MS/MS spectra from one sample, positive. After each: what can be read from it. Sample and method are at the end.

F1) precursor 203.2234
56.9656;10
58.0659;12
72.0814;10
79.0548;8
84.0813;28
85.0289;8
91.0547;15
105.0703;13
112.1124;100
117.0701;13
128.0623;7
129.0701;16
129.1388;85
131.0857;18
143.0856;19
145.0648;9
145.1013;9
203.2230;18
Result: Best ion formula, uncertain: C10H27N4+. RT = 2.4 min

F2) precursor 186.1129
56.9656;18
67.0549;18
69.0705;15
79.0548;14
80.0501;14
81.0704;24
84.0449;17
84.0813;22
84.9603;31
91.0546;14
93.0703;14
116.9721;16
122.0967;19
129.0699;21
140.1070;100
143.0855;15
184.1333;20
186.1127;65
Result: C9H16NO3+; most likely C9H15NO3 as [M+H]+. No structure assigned. Confidence 0.79. RT = 2.4 min.
Peaks:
  186.1127 C9H16NO3+ (precursor)
  140.1070 C8H14NO+ (loss of CH2O2)
  122.0967 C8H12N+ (loss of CH2O2 + H2O)
  93.0703 C7H9+ (loss of C2H7NO3)
  91.0546 C7H7+ (loss of C2H9NO3)
  84.0813 C5H10N+
  84.0449 C4H6NO+
  81.0704 C6H9+
  80.0501 C5H6N+
  79.0548 C6H7+
  69.0705 C5H9+
  67.0549 C5H7+

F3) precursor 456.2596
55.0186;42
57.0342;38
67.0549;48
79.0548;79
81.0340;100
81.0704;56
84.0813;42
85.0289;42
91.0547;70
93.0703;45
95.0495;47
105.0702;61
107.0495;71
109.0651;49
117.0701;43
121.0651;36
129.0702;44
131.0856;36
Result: Tentative formulas, best first: C23H38NO8+ 0.50. Under C23H38NO8+: assigned ions: 131.0856 C10H11+, 129.0702 C10H9+, 121.0651 C8H9O+, 117.0701 C9H9+, 109.0651 C7H9O+, 107.0495 C7H7O+, 105.0702 C8H9+, 95.0495 C6H7O+, 93.0703 C7H9+, 91.0547 C7H7+, 85.0289 C4H5O2+, 81.0704 C6H9+, 81.0340 C5H5O+, 79.0548 C6H7+, 67.0549 C5H7+, 57.0342 C3H5O+, 55.0186 C3H3O+. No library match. RT = 2.4 min

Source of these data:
Organism: Mus musculus
Instrument: Q Exactive
Study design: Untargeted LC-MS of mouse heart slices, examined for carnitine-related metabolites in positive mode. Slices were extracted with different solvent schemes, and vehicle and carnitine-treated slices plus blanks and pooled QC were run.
Run details: latitude and longitude as deposited: 35.19 N, 97.44 W; extract: methanol-water (1:1); material: heart slices; method: C8 column, positive mode, Q Exactive
Study: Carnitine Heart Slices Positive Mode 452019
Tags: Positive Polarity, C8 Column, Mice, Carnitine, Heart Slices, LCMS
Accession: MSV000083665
